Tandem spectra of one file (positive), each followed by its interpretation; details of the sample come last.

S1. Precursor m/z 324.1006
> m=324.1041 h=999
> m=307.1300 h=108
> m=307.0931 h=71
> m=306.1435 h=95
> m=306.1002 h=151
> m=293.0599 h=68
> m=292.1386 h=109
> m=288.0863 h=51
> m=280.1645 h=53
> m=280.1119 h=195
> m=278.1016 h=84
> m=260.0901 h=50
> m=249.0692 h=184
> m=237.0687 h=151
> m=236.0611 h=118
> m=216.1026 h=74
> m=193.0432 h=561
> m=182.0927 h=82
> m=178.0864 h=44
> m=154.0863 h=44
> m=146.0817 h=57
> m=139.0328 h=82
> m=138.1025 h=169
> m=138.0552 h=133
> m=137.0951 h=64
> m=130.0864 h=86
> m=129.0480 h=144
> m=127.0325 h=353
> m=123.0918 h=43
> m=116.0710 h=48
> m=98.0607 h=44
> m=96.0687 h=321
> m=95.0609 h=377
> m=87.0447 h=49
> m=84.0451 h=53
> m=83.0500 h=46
Best ion formula, uncertain: C14H18N3O4S+. A better scan would help confirm this. Retention 1.1 min.
Peak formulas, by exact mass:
- 324.1041: C14H18N3O4S+ (precursor)
- 293.0599: C13H13N2O4S+ (loss of CH5N)
- 280.1119: C13H18N3O2S+ (loss of CO2)
- 249.0692: C12H13N2O2S+ (loss of C2H5NO2)
- 236.0611: C11H12N2O2S+•
- 216.1026: C13H14NO2+ (loss of CH4N2O2S)
- 193.0432: C9H9N2OS+ (loss of C5H9NO3)
- 182.0927: C8H12N3O2+ (loss of C6H6O2S)
- 178.0864: C10H12NO2+ (loss of C4H6N2O2S)
- 154.0863: C8H12NO2+ (loss of C6H6N2O2S)
- 146.0817: C6H12NO3+ (loss of C8H6N2OS)
- 139.0328: C6H7N2S+ (loss of C8H11NO4)
- 138.1025: C7H12N3+ (loss of C7H6O4S)
- 138.0552: C7H8NO2+ (loss of C7H10N2O2S)
- 137.0951: C7H11N3+•
- 130.0864: C6H12NO2+ (loss of C8H6N2O2S)
- 129.0480: C5H9N2S+ (loss of C9H9NO4)
- 127.0325: C5H7N2S+ (loss of C9H11NO4)
- 123.0918: C7H11N2+
- 116.0710: C5H10NO2+
- 98.0607: C5H8NO+
- 95.0609: C5H7N2+
- 87.0447: C4H7O2+
- 84.0451: C4H6NO+
- 83.0500: C5H7O+

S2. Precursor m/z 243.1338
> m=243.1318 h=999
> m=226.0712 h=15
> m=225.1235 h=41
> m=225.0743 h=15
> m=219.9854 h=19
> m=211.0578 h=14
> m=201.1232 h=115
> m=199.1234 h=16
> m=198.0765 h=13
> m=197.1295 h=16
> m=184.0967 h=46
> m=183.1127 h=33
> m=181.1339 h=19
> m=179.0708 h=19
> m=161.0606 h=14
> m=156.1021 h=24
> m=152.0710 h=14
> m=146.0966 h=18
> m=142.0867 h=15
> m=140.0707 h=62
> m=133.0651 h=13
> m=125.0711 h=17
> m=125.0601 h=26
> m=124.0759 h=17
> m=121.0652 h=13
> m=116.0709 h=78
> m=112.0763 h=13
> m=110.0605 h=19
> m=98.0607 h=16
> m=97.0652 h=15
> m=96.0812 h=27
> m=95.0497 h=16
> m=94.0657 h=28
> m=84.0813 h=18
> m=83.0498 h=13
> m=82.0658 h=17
Precursor loses H2O to 225.1235, C2H2O to 201.1232, CH2O2 to 197.1295, C2H4O2 to 183.1127. Low-mass fragments fit 156.1021 C8H14NO2+, 152.0710 C8H10NO2+, 142.0867 C7H12NO2+, 140.0707 C7H10NO2+, 125.0711 C6H9N2O+, 125.0601 C7H9O2+, 124.0759 C7H10NO+, 121.0652 C8H9O+, 116.0709 C5H10NO2+, 112.0763 C6H10NO+, 110.0605 C6H8NO+, 98.0607 C5H8NO+, 97.0652 C6H9O+, 96.0812 C6H10N+, 95.0497 C6H7O+, 94.0657 C6H8N+, 84.0813 C5H10N+, 83.0498 C5H7O+. Possible markers: 84.0813 (lysine or pipecolate immonium). Retention 1.2 min.

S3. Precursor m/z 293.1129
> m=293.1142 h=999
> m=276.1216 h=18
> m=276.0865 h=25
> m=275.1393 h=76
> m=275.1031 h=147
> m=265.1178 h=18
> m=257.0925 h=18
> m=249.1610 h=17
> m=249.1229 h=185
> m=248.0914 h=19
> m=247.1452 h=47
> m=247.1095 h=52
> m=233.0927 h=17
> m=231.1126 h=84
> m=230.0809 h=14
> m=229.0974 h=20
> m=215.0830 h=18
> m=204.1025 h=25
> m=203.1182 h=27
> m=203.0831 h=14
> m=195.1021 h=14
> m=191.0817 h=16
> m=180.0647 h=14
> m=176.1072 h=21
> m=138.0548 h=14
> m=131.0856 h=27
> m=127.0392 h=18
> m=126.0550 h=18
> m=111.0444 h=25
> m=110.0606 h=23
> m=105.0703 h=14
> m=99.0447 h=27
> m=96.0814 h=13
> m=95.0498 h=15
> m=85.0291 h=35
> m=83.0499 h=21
Ion formula C14H17N2O5+; adduct and structure open. Retention 1.2 min.
Peak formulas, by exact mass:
- 293.1142: C14H17N2O5+ (precursor)
- 276.0865: C14H14NO5+ (loss of NH3)
- 275.1031: C14H15N2O4+ (loss of H2O)
- 257.0925: C14H13N2O3+ (loss of 2 H2O)
- 248.0914: C13H14NO4+ (loss of CH3NO)
- 233.0927: C12H13N2O3+ (loss of C2H4O2)
- 231.1126: C13H15N2O2+ (loss of CH2O3)
- 230.0809: C13H12NO3+ (loss of CH5NO2)
- 229.0974: C13H13N2O2+ (loss of CH2O2 + H2O)
- 215.0830: C12H11N2O2+ (loss of C2H6O3)
- 204.1025: C12H14NO2+ (loss of C2H3NO3)
- 203.1182: C12H15N2O+ (loss of C2H2O4)
- 195.1021: C11H15O3+ (loss of C3H2N2O2)
- 191.0817: C10H11N2O2+ (loss of C4H6O3)
- 176.1072: C11H14NO+ (loss of C3H3NO4)
- 138.0548: C7H8NO2+ (loss of C7H9NO3)
- 131.0856: C10H11+ (loss of C4H6N2O5)
- 127.0392: C6H7O3+ (loss of C8H10N2O2)
- 126.0550: C6H8NO2+ (loss of C8H9NO3)
- 111.0444: C6H7O2+ (loss of C8H10N2O3)
- 110.0606: C6H8NO+ (loss of C8H9NO4)
- 105.0703: C8H9+ (loss of C6H8N2O5)
- 99.0447: C5H7O2+ (loss of C9H10N2O3)
- 96.0814: C6H10N+ (loss of C8H7NO5)
- 95.0498: C6H7O+ (loss of C8H10N2O4)
- 85.0291: C4H5O2+
- 83.0499: C5H7O+

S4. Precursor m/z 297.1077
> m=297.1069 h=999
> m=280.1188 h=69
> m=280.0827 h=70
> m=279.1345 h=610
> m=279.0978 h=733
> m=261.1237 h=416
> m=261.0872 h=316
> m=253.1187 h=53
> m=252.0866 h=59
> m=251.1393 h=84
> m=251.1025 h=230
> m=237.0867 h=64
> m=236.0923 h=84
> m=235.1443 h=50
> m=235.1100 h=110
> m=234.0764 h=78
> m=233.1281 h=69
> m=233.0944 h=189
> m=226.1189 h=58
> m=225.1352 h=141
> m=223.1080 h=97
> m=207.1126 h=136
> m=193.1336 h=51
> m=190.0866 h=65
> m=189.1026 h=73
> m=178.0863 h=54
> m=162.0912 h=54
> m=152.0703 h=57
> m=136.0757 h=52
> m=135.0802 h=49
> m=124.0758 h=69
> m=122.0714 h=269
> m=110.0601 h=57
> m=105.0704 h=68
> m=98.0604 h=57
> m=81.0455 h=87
Ion formula C13H17N2O6+; adduct and structure open. Retention 1.2 min.

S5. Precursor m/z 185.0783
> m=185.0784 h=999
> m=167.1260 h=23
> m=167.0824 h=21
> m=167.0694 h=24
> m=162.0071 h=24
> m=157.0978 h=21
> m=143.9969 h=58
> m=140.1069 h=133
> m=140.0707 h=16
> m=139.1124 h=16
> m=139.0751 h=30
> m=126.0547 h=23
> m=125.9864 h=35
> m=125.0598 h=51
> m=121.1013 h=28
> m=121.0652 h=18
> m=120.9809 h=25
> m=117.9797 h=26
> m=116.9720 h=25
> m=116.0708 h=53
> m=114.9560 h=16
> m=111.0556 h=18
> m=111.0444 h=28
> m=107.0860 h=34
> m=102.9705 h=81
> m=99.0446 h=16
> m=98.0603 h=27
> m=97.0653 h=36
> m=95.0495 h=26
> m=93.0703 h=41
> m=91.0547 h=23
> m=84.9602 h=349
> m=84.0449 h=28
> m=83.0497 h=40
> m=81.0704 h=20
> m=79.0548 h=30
Best ion formula, uncertain: C7H14NaO4+. The call may need more than this one scan. Retention 1.2 min.

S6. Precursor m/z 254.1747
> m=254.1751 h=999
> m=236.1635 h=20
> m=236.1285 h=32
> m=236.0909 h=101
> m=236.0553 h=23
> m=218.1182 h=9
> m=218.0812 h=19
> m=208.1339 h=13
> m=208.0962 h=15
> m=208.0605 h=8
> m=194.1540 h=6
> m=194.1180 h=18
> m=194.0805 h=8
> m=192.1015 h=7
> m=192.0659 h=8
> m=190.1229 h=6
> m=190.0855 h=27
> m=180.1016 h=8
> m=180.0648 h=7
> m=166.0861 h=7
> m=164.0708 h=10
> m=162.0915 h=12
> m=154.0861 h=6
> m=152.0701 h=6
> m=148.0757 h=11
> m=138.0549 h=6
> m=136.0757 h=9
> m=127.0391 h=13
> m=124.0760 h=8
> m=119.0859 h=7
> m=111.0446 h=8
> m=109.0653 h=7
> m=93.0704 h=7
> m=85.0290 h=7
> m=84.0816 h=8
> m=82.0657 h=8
Best ion formula, uncertain: C14H24NO3+. The call may need more than this one scan. Retention 1.3 min.

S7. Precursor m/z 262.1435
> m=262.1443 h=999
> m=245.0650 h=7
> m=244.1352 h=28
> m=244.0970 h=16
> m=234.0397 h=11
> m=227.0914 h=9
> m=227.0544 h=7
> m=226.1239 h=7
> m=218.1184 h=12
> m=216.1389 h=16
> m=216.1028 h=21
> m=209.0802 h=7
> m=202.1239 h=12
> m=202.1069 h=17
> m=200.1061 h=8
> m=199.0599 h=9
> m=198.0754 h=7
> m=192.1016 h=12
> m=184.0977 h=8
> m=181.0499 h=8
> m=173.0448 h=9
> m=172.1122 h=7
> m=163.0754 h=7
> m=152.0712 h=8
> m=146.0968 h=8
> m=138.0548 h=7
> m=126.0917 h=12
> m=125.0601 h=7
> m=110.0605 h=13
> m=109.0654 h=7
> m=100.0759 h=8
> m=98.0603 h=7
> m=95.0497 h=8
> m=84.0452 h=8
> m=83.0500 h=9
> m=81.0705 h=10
Ion C15H20NO3+, likely [M+H]+ of C15H19NO3; structure open. Retention 1.4 min.
Peak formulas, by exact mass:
- 262.1443: C15H20NO3+ (precursor)
- 226.1239: C15H16NO+ (loss of 2 H2O)
- 218.1184: C13H16NO2+ (loss of C2H4O)
- 216.1389: C14H18NO+ (loss of CH2O2)
- 216.1028: C13H14NO2+ (loss of C2H6O)
- 202.1239: C13H16NO+ (loss of C2H4O2)
- 192.1016: C11H14NO2+ (loss of C4H6O)
- 184.0977: C9H14NO3+ (loss of C6H6)
- 172.1122: C12H14N+ (loss of C3H6O3)
- 163.0754: C10H11O2+ (loss of C5H9NO)
- 152.0712: C8H10NO2+ (loss of C7H10O)
- 146.0968: C10H12N+ (loss of C5H8O3)
- 138.0548: C7H8NO2+ (loss of C8H12O)
- 126.0917: C7H12NO+ (loss of C8H8O2)
- 125.0601: C7H9O2+ (loss of C8H11NO)
- 110.0605: C6H8NO+ (loss of C9H12O2)
- 109.0654: C7H9O+ (loss of C8H11NO2)
- 100.0759: C5H10NO+ (loss of C10H10O2)
- 98.0603: C5H8NO+ (loss of C10H12O2)
- 95.0497: C6H7O+ (loss of C9H13NO2)
- 84.0452: C4H6NO+ (loss of C11H14O2)
- 83.0500: C5H7O+ (loss of C10H13NO2)
- 81.0705: C6H9+ (loss of C9H11NO3)

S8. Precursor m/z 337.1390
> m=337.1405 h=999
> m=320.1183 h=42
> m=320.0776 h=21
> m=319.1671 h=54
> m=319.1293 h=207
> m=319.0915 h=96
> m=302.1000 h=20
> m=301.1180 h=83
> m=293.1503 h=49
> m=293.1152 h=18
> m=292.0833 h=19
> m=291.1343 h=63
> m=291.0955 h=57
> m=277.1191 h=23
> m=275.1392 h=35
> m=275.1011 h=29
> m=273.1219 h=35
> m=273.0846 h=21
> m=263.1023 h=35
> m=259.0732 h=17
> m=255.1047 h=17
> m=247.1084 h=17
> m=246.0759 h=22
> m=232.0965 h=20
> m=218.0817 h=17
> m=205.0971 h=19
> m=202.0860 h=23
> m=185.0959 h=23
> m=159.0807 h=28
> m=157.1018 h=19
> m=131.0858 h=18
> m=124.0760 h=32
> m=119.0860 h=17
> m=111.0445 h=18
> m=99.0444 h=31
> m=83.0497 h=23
Ion C16H21N2O6+, likely [M+H]+ of C16H20N2O6; structure open. Retention 1.5 min.
Peak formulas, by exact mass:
- 337.1405: C16H21N2O6+ (precursor)
- 319.1293: C16H19N2O5+ (loss of H2O)
- 293.1503: C15H21N2O4+ (loss of CO2)
- 292.0833: C14H14NO6+ (loss of C2H7N)
- 291.1343: C15H19N2O4+ (loss of CH2O2)
- 277.1191: C14H17N2O4+ (loss of C2H4O2)
- 275.1392: C15H19N2O3+ (loss of CH2O3)
- 273.1219: C12H19NO6+•
- 247.1084: C13H15N2O3+ (loss of C3H6O3)
- 246.0759: C13H12NO4+ (loss of C3H9NO2)
- 232.0965: C13H14NO3+ (loss of C3H7NO3)
- 218.0817: C12H12NO3+ (loss of C4H9NO3)
- 205.0971: C11H13N2O2+ (loss of C5H8O4)
- 202.0860: C12H12NO2+ (loss of C4H9NO4)
- 185.0959: C13H13O+ (loss of C3H8N2O5)
- 159.0807: C11H11O+ (loss of C5H10N2O5)
- 157.1018: C12H13+ (loss of C4H8N2O6)
- 131.0858: C10H11+
- 124.0760: C7H10NO+
- 119.0860: C9H11+
- 111.0445: C6H7O2+
- 99.0444: C5H7O2+
- 83.0497: C5H7O+

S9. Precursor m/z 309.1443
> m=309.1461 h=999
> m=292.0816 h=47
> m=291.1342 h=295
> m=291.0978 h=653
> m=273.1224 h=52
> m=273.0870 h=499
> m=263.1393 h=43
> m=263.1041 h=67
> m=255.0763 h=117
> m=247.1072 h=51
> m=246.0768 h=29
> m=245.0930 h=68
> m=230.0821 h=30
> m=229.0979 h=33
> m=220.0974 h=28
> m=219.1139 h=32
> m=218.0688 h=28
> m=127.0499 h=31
Best ion formula, uncertain: C15H21N2O5+. May be an in-source fragment. Retention 1.5 min.

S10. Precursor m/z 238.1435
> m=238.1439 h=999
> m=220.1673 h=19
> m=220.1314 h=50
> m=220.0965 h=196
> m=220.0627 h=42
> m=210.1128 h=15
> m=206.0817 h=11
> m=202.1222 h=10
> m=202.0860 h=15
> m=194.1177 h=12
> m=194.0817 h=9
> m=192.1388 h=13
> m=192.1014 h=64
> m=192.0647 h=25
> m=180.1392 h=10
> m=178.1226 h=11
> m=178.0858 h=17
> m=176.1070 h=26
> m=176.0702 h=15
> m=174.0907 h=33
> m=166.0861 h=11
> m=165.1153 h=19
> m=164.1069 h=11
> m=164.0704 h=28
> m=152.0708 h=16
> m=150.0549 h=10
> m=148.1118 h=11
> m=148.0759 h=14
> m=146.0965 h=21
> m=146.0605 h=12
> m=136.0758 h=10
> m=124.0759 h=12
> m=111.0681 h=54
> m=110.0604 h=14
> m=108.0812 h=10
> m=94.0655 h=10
Ion formula C13H20NO3+; adduct and structure open. Retention 1.6 min.

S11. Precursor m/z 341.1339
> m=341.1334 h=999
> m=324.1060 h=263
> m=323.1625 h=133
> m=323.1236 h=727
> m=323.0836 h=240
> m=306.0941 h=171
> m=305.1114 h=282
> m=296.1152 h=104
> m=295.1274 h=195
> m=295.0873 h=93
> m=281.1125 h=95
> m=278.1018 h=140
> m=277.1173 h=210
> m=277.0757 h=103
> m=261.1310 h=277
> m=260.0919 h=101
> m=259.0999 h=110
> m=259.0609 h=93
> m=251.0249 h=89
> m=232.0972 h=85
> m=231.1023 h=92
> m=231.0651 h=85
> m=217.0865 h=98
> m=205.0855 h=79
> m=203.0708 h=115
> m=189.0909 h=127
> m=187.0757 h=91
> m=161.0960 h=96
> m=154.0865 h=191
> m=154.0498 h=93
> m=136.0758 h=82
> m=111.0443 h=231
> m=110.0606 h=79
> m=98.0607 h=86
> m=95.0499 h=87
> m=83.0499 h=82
Ion formula C15H21N2O7+; adduct and structure open. A better scan would help confirm this. Retention 1.7 min.
Peak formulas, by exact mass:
- 341.1334: C15H21N2O7+ (precursor)
- 323.1236: C15H19N2O6+ (loss of H2O)
- 260.0919: C14H14NO4+ (loss of CH7NO3)
- 259.0609: C14H11O5+ (loss of CH10N2O2)
- 232.0972: C13H14NO3+ (loss of C2H7NO4)
- 231.1023: C14H15O3+ (loss of CH6N2O4)
- 231.0651: C13H11O4+ (loss of C2H10N2O3)
- 217.0865: C13H13O3+ (loss of C2H8N2O4)
- 205.0855: C12H13O3+ (loss of C3H8N2O4)
- 203.0708: C12H11O3+ (loss of C3H10N2O4)
- 189.0909: C12H13O2+ (loss of C3H8N2O5)
- 187.0757: C12H11O2+ (loss of C3H10N2O5)
- 161.0960: C11H13O+ (loss of C4H8N2O6)
- 154.0865: C8H12NO2+ (loss of C7H9NO5)
- 154.0498: C7H8NO3+ (loss of C8H13NO4)
- 136.0758: C8H10NO+
- 111.0443: C6H7O2+
- 110.0606: C6H8NO+
- 98.0607: C5H8NO+
- 95.0499: C6H7O+
- 83.0499: C5H7O+

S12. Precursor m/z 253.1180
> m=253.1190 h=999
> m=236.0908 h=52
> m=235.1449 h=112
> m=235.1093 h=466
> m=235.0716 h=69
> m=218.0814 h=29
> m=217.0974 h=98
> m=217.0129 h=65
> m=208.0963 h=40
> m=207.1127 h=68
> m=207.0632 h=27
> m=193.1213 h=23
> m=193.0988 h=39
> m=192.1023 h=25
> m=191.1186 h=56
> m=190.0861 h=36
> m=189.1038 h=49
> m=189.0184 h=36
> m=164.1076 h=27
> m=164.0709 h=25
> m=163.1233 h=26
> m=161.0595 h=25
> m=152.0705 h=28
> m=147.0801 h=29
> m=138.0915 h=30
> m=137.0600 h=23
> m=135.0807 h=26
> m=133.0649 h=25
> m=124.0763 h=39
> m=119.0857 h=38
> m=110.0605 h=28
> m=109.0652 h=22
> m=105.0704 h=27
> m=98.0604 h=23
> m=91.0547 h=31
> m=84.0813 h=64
Ion C12H17N2O4+, likely [M+H]+ of C12H16N2O4; structure open. Retention 1.8 min.

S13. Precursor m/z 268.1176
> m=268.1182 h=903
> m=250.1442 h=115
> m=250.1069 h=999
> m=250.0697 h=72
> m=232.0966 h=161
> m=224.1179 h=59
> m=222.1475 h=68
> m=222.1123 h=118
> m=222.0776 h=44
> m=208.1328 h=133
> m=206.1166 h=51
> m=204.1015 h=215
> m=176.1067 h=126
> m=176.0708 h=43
Ion C13H18NO5+, likely [M+H]+ of C13H17NO5; structure open. Retention 1.9 min.

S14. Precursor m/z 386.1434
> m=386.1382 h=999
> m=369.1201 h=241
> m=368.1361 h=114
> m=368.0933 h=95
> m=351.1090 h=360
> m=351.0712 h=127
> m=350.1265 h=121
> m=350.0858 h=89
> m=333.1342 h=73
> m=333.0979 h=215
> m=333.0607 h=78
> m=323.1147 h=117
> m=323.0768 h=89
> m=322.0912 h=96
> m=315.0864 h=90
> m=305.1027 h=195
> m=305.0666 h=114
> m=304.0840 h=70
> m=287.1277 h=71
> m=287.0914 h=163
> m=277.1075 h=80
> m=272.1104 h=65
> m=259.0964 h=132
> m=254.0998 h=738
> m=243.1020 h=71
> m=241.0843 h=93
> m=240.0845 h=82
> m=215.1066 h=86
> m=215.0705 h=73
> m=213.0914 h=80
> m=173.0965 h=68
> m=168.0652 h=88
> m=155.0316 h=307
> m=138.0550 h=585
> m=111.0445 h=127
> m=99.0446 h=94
Tentative formulas, best first: C17H24NO9+ (61% of fragment height). Under C17H24NO9+: fragment formulas: 351.1090 C17H19O8+, 333.0979 C17H17O7+, 323.0768 C15H15O8+, 315.0864 C17H15O6+, 305.1027 C16H17O6+, 305.0666 C15H13O7+, 287.0914 C16H15O5+, 277.1075 C15H17O5+, 259.0964 C15H15O4+, 243.1020 C15H15O3+, 215.1066 C14H15O2+, 213.0914 C14H13O2+, 173.0965 C12H13O+, 168.0652 C8H10NO3+, 138.0550 C7H8NO2+, 111.0445 C6H7O2+, 99.0446 C5H7O2+. Retention 2.1 min.

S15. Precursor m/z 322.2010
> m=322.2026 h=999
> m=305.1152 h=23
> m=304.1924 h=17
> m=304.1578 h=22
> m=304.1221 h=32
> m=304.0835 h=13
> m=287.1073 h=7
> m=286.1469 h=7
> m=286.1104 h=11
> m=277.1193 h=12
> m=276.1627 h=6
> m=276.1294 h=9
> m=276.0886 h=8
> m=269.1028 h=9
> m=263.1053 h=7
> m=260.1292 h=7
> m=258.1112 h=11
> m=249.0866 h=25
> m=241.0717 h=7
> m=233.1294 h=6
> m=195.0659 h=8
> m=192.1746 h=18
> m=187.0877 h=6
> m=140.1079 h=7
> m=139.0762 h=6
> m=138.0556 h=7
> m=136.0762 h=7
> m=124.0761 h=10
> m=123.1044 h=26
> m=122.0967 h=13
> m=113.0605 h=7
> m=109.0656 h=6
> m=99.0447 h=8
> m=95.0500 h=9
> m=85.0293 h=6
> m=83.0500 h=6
Best ion formula, uncertain: C18H28NO4+. Retention 2.2 min.

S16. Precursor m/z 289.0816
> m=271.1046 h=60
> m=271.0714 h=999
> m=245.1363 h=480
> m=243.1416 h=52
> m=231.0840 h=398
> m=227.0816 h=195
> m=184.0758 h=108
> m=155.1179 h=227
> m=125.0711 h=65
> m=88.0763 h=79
Precursor loses H2O to 271.0714. Low-mass fragments fit 125.0711 C6H9N2O+, 88.0763 C4H10NO+. Retention 2.5 min.

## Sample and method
Source given for the study: environmental samples
Mass spectrometer: Q Exactive
Preparation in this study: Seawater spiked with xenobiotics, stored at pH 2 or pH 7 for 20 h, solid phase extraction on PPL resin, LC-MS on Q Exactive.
Treatment: xenobiotic mix spike
Dose: 1 ng
Storage ph: 2
Setting: coastal seawater pier
Material: seawater extracted on PPL resin
Time: 20 h
Project: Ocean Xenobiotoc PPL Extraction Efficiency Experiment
Keywords: DOM, Xenobiotics, PPL Solid Phase Extraction, Extraction Efficiency, Non-Targeted Screening
